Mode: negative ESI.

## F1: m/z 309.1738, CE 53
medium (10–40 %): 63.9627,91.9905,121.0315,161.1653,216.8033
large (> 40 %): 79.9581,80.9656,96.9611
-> [M-H]- of C14H30O5S; probably C12-ae1s (tentative), CCCCCCCCCCCCOCCOS(=O)(=O)O or a near isomer. Class: Organic sulfuric acids and derivatives. A better scan would help confirm this. Confidence 0.76. The spectrum may be mixed. tR 91 s.
Chance of each structure for C14H30O5S [M-H]-: C12-ae1s (tentative), CCCCCCCCCCCCOCCOS(=O)(=O)O, p=76%; something else, p=24%
Fragment ions: m/z 80.9656 HO3S-; m/z 96.9611 HO4S-

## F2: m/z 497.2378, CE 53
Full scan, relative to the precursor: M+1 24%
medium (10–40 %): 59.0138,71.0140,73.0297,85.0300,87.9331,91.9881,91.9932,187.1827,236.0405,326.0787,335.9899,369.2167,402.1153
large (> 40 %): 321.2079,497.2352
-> By mass alone: 85.0300 C4H5O2-, 73.0297 C3H5O2-, 71.0140 C3H3O2-, 59.0138 C2H3O2-. No formula scored well. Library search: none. tR 118 s.

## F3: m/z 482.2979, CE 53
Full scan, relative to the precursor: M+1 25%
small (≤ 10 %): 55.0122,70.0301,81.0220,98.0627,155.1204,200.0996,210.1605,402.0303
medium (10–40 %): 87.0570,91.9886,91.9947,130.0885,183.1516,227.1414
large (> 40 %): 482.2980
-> Ion formula probably C23H40N5O6-. tR 519 s.

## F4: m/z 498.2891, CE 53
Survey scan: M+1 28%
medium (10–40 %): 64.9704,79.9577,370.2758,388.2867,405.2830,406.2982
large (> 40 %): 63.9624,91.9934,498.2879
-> Ion formula probably C26H44NO6S-. Class: Steroids and steroid derivatives. Confidence 0.68. tR 497 s.
Fragment ions: m/z 64.9704 HO2S-; m/z 370.2758 C24H36NO2- (loss of C2H8O4S); m/z 388.2867 C24H38NO3- (loss of C2H6O3S); m/z 405.2830 C25H41O2S- (loss of CH3NO4); m/z 498.2879 precursor

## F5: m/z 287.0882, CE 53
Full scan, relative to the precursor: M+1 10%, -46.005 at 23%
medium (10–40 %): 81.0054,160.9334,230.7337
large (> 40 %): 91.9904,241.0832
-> Ion formula probably C11H15N2O7-. Confidence 0.52. tR 111 s.
Fragment ions: m/z 241.0832 C10H13N2O5- (loss of CH2O2)

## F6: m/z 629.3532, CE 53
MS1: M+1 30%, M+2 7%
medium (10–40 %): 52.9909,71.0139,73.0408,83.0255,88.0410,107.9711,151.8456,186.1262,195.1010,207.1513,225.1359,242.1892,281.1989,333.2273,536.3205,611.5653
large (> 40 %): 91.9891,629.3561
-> By mass alone: 83.0255 C3H3N2O-, 73.0408 C2H5N2O-, 71.0139 C3H3O2-. No formula scored well. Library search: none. tR 500 s.

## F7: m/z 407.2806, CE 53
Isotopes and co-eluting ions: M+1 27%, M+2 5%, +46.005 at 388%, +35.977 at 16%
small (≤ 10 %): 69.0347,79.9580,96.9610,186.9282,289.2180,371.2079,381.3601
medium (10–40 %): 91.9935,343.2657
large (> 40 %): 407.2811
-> Ion formula probably C24H39O5-. tR 95 s.

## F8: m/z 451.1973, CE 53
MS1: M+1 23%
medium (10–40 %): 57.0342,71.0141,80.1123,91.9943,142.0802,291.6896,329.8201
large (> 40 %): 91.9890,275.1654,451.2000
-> Neutral losses: C6H8O6 to 275.1654. By mass alone: 71.0141 C3H3O2-, 57.0342 C3H5O-. No formula scored well. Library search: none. tR 151 s.

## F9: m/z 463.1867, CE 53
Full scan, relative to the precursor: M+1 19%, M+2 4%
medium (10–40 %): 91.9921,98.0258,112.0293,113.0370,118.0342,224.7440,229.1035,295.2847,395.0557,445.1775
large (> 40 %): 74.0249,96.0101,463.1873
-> Neutral losses: H2O to 445.1775. By mass alone: 74.0249 C2H4NO2-. Often a marker: 74.0249 (glycinate); isomers are possible. No formula scored well. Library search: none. tR 585 s.

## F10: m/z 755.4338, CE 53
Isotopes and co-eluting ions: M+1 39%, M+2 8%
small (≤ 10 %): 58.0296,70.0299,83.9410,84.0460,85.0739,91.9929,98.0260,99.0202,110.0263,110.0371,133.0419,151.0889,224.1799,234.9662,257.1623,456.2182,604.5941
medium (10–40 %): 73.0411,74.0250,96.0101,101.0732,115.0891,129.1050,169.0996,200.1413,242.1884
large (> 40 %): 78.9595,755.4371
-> By mass alone: 99.0202 C3H3N2O2-, 84.0460 C4H6NO-, 74.0250 C2H4NO2-, 73.0411 C2H5N2O-, 70.0299 C3H4NO-, 58.0296 C2H4NO-. Often a marker: 74.0250 (glycinate); isomers are possible. No formula scored well. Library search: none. tR 529 s.

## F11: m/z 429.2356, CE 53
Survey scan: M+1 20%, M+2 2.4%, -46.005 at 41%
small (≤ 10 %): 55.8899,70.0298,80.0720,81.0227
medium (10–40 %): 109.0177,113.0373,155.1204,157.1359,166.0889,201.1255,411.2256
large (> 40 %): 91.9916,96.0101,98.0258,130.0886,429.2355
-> Neutral losses: H2O to 411.2256. By mass alone: 70.0298 C3H4NO-. No formula scored well. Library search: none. tR 513 s.

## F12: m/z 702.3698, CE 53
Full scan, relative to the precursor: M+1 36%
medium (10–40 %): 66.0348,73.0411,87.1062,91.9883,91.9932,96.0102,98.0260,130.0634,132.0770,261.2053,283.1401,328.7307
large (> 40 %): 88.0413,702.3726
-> By mass alone: 73.0411 C2H5N2O-, 66.0348 C4H4N-. No formula scored well. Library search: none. tR 598 s.

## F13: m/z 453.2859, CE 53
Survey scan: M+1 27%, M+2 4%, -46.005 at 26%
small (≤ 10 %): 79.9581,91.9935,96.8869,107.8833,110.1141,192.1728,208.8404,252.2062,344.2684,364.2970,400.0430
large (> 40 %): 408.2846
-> Ion formula probably C25H41O7-. tR 95 s.

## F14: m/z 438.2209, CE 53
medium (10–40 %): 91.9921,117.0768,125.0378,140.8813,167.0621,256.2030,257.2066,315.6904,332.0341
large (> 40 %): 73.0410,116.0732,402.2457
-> Ion formula probably C18H34ClN4O6-. What was isolated is the M+1 isotope of that ion. tR 526 s.

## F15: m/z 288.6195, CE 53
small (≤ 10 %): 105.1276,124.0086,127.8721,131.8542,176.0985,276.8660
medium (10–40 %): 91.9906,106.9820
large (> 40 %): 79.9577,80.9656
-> Likely multiply charged ion. Another ion of the same compound would help confirm this. Confidence 0.90. The spectrum may be mixed. tR 516 s.

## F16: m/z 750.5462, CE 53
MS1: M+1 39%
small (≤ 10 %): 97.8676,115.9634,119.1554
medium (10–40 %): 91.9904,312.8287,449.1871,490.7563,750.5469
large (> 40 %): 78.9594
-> Ranked ion formulas (unconfirmed): C43H77NO7P- (42% of fragment height). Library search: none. tR 389 s.

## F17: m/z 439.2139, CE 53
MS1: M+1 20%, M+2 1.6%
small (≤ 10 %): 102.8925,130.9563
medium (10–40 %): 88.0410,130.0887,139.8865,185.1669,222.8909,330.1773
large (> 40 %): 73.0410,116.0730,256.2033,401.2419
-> Ion formula probably C18H34ClN4O6-. What was isolated is the M+2 isotope of that ion. Confidence 0.70. tR 526 s.

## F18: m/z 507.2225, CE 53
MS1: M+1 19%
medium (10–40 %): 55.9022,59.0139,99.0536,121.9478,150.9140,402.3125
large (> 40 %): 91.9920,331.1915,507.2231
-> Neutral losses: C6H8O6 to 331.1915. By mass alone: 59.0139 C2H3O2-. No formula scored well. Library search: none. tR 291 s.

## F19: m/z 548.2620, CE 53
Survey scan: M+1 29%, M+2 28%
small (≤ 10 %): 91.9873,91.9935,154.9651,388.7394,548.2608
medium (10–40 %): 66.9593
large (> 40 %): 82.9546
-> Ranked ion formulas (unconfirmed): C26H43ClNO9- (62% of fragment height). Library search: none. tR 165 s.

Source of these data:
Source: Mus musculus
Instrument: Thermo Q Exactive Orbitrap
Study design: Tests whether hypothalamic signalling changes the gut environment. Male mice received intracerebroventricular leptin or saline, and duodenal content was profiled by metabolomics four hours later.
Treatment: vehicle (saline)
Material: duodenum intestinal content
Time: 4 h after injection
Sample metadata: treatment group: Vehicle; sample source: Intestinal content
Data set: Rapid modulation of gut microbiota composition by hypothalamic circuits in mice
